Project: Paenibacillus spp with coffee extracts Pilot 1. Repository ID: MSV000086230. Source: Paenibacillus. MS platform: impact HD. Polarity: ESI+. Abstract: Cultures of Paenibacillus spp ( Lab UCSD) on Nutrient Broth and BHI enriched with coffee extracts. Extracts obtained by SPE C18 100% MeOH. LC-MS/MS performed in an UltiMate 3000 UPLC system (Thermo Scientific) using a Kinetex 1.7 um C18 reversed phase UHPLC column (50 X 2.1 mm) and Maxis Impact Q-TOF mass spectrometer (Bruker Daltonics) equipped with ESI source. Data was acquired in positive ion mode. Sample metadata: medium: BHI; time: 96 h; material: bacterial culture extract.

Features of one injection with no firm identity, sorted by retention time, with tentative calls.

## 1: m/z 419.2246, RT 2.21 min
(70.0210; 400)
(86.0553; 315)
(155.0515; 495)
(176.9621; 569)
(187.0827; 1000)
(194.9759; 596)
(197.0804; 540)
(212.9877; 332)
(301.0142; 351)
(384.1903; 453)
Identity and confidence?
No confident match or formula.

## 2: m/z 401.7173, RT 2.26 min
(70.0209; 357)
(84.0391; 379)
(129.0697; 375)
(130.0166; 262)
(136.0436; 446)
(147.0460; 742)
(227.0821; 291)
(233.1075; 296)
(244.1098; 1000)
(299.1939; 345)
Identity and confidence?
Small ions: 129.0697 C10H9+.

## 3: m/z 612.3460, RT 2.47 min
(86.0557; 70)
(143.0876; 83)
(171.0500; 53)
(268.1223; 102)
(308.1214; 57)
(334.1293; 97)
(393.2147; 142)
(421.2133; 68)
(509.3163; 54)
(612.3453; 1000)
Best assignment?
No confident match or formula.

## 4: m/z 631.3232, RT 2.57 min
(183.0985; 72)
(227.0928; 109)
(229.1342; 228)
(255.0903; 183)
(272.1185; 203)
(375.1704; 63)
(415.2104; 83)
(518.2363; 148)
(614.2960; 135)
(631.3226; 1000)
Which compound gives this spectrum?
Mass differences fit NH3 to 614.2960.

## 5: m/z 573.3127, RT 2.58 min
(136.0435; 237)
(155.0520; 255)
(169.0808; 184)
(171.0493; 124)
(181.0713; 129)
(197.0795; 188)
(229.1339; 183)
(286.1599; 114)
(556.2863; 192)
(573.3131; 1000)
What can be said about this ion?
Mass differences fit NH3 to 556.2863.

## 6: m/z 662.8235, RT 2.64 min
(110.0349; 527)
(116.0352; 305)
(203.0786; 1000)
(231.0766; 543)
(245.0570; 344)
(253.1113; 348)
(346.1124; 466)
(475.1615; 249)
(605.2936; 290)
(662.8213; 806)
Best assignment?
Small ions: 110.0349 C4H4N3O+.

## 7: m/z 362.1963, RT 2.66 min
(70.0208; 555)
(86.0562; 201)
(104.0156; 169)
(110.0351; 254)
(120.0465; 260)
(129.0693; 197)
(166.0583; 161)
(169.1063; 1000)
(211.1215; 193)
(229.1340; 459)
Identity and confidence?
Small ions: 129.0693 C10H9+.

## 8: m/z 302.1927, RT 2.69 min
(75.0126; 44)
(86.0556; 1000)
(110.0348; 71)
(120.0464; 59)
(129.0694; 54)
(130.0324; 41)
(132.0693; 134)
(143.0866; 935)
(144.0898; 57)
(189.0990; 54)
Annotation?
Small ions: 129.0694 C10H9+.
